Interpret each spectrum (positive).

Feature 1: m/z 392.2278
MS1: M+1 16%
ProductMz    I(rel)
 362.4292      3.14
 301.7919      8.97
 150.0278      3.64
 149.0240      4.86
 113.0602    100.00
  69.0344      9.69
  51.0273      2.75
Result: Assigned ions: 113.0602 C6H9O2+, 69.0344 C4H5O+. [M+NH4]+ of C18H30O8; a weak lead is C=C(C)C(=O)OCCOCCOCCOCCOCCOC(=O)C(=C)C or something close to it. RT = 1.2 min Collision energy 40.
Structure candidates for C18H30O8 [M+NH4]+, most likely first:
C=C(C)C(=O)OCCOCCOCCOCCOCCOC(=O)C(=C)C: 0.37
none of these: 0.63

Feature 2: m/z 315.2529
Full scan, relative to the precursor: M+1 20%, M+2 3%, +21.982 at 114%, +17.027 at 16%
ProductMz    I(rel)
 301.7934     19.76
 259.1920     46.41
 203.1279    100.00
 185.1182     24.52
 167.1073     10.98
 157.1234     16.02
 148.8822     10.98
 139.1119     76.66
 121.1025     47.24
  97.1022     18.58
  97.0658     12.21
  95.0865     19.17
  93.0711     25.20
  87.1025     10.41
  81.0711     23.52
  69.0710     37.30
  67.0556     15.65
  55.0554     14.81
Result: Likely Dibutyl sebacate, CCCCOC(=O)CCCCCCCCC(=O)OCCCC (C18H34O4, [M+H]+). Class: Fatty Acyls. RT = 1.2 min Collision energy 40.
Structure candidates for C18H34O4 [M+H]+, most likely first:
Dibutyl sebacate, CCCCOC(=O)CCCCCCCCC(=O)OCCCC: 0.88
none of these: 0.12

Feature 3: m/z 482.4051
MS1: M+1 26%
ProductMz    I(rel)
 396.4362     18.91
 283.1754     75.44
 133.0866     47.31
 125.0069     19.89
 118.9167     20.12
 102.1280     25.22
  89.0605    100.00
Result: The ion is C25H56NO7+. Class: Organooxygen compounds. This scan alone may not settle the call. RT = 1.2 min Collision energy 40.

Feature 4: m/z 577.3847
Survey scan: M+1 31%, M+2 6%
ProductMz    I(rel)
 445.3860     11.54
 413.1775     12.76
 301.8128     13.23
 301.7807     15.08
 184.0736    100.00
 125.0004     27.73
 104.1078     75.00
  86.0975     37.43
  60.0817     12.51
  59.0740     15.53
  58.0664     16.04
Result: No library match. No confident formula. By mass alone: 104.1078 C5H14NO+, 86.0975 C5H12N+, 60.0817 C3H10N+. RT = 1.1 min Collision energy 40.

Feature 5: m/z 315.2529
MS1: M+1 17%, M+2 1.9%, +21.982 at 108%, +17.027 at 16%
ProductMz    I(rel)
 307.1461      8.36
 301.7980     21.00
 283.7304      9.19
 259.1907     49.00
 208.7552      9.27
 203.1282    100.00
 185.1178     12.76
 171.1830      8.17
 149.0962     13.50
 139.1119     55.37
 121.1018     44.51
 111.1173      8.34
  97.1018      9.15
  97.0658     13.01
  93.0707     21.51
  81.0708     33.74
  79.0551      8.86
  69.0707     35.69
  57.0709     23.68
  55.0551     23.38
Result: Tentatively Dibutyl sebacate, CCCCOC(=O)CCCCCCCCC(=O)OCCCC (C18H34O4, [M+H]+). Class: Fatty Acyls. RT = 0.9 min Collision energy 40.
Structure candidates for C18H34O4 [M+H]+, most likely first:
Dibutyl sebacate, CCCCOC(=O)CCCCCCCCC(=O)OCCCC: 0.68
1-O-butyl 10-O-(2-methylpropyl) decanedioate, CCCCOC(=O)CCCCCCCCC(=O)OCC(C)C: 0.04
none of these: 0.28

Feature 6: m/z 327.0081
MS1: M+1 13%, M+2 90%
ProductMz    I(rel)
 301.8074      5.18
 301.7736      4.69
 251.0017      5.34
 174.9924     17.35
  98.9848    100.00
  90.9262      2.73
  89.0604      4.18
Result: Ion formula probably C9H19Cl3O4P+. RT = 1.1 min Collision energy 40.

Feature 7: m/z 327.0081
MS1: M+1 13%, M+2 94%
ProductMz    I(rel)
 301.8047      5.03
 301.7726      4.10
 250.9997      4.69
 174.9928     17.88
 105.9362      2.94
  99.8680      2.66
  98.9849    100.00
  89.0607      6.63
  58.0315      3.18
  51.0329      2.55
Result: The ion is C9H19Cl3O4P+. RT = 1.0 min Collision energy 40.

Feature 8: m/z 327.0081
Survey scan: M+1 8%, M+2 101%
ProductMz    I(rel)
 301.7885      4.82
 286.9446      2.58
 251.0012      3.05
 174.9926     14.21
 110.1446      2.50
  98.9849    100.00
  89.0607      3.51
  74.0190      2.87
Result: Ion formula probably C9H19Cl3O4P+. RT = 1.1 min Collision energy 40.

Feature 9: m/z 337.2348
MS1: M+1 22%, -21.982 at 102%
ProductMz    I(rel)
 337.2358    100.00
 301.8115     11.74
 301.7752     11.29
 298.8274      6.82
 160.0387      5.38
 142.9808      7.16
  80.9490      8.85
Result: The ion is C18H34NaO4+. Another ion of the same compound would help confirm this. RT = 1.0 min Collision energy 40.

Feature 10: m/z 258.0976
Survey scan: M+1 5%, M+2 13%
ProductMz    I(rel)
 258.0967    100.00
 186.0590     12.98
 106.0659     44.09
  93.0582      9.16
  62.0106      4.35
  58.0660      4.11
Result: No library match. Ranked ion formulas (unconfirmed): C11H16NO6+ (score 0.46, explains 67%). By mass alone: 106.0659 C7H8N+, 58.0660 C3H8N+. RT = 1.0 min Collision energy 40.

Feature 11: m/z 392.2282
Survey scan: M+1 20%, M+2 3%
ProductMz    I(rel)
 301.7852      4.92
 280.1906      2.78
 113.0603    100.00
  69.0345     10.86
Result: Peaks explained: 113.0603 C6H9O2+, 69.0345 C4H5O+. [M+NH4]+ of C18H30O8; a weak lead is C=C(C)C(=O)OCCOCCOCCOCCOCCOC(=O)C(=C)C or something close to it. RT = 1.0 min Collision energy 40.
Structure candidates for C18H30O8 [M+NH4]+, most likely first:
C=C(C)C(=O)OCCOCCOCCOCCOCCOC(=O)C(=C)C: 0.37
none of these: 0.63

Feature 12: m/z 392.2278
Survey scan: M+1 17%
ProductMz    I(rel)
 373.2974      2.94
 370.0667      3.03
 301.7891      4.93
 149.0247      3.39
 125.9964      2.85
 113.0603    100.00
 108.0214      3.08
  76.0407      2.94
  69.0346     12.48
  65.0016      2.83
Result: Peaks explained: 113.0603 C6H9O2+, 69.0346 C4H5O+. [M+NH4]+ of C18H30O8; a weak lead is C=C(C)C(=O)OCCOCCOCCOCCOCCOC(=O)C(=C)C or something close to it. RT = 1.1 min Collision energy 40.
Structure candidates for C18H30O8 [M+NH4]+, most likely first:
C=C(C)C(=O)OCCOCCOCCOCCOCCOC(=O)C(=C)C: 0.37
none of these: 0.63

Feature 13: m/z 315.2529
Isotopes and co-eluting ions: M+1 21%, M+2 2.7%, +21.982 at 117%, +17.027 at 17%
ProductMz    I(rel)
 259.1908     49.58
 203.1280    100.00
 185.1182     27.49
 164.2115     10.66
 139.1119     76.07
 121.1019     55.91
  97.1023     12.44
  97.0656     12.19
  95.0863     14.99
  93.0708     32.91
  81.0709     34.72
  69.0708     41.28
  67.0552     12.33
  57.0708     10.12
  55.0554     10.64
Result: Main product ions: 203.1280 C10H19O4+, 139.1119 C9H15O+, 121.1019 C9H13+. Tentatively Dibutyl sebacate, CCCCOC(=O)CCCCCCCCC(=O)OCCCC (C18H34O4, [M+H]+). Class: Fatty Acyls. RT = 1.1 min Collision energy 40.
Structure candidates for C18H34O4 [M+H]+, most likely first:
Dibutyl sebacate, CCCCOC(=O)CCCCCCCCC(=O)OCCCC: 0.69
1-O-butyl 10-O-(2-methylpropyl) decanedioate, CCCCOC(=O)CCCCCCCCC(=O)OCC(C)C: 0.04
none of these: 0.27

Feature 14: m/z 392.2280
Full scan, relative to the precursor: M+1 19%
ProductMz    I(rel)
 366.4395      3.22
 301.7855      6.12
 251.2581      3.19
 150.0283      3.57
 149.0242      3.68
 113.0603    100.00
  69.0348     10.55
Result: [M+NH4]+ of C18H30O8; a weak lead is C=C(C)C(=O)OCCOCCOCCOCCOCCOC(=O)C(=C)C or something close to it. RT = 1.0 min Collision energy 40.
Structure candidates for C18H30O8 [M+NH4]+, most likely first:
C=C(C)C(=O)OCCOCCOCCOCCOCCOC(=O)C(=C)C: 0.37
none of these: 0.63

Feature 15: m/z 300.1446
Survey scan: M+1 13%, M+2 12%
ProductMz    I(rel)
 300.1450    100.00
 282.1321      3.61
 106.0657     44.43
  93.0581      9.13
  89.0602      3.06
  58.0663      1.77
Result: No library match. Ranked ion formulas (unconfirmed): C14H22NO6+ (score 0.89, explains 78%). If right, neutral C14H21NO6, [M+H]+. By mass alone: 106.0657 C7H8N+, 89.0602 C4H9O2+. RT = 1.0 min Collision energy 40.

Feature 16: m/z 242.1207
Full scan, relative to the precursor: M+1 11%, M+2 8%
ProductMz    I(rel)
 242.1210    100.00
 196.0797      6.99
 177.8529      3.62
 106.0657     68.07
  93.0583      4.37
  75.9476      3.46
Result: Ion formula probably C12H20NO2S+. The call may need more than this one scan. RT = 1.1 min Collision energy 40.

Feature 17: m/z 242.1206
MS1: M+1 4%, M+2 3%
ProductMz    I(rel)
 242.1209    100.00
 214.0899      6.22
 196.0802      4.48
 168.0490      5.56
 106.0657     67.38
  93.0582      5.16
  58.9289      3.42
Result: Ion formula probably C12H20NO2S+. The call may need more than this one scan. RT = 1.1 min Collision energy 40.

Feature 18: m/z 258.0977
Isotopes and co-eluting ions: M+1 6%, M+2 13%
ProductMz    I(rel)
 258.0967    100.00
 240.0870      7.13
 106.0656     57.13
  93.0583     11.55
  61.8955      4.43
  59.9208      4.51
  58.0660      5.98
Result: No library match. Ranked ion formulas (unconfirmed): C11H16NO6+ (score 0.79, explains 66%). If right, neutral C11H15NO6, [M+H]+. If C11H16NO6+: assigned ions: 106.0656 C7H8N+, 58.0660 C3H8N+. RT = 1.1 min Collision energy 40.

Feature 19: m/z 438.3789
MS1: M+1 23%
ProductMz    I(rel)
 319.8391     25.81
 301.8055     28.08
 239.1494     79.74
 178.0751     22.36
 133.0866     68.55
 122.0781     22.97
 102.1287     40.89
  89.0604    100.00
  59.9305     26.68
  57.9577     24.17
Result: Ion formula probably C23H52NO6+. Class: Organooxygen compounds. RT = 1.0 min Collision energy 40.

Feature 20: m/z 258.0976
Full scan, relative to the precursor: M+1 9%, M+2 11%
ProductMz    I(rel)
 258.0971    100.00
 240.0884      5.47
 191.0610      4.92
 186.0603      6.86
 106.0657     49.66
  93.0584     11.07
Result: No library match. Ranked ion formulas (unconfirmed): C11H16NO6+ (score 0.82, explains 72%). If right, neutral C11H15NO6, [M+H]+. Mass differences fit H2O to 240.0884. By mass alone: 106.0657 C7H8N+. RT = 1.0 min Collision energy 40.

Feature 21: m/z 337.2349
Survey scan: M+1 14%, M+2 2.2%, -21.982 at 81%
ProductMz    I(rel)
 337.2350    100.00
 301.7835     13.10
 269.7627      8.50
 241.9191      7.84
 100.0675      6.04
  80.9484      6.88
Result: The ion is C18H34NaO4+. Another ion of the same compound would help confirm this. RT = 1.2 min Collision energy 40.

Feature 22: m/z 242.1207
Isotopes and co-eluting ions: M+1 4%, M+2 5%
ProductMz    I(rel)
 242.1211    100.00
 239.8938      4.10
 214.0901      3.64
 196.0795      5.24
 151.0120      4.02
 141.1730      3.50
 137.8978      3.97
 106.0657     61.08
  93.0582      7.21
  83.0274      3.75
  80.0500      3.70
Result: Likely formula C12H19NO2S ([M+H]+, ion C12H20NO2S+). This scan alone may not settle the call. RT = 1.0 min Collision energy 40.

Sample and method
Acquired on: Thermo Q Exactive HF hybrid Orbitrap
Run type: blank
Data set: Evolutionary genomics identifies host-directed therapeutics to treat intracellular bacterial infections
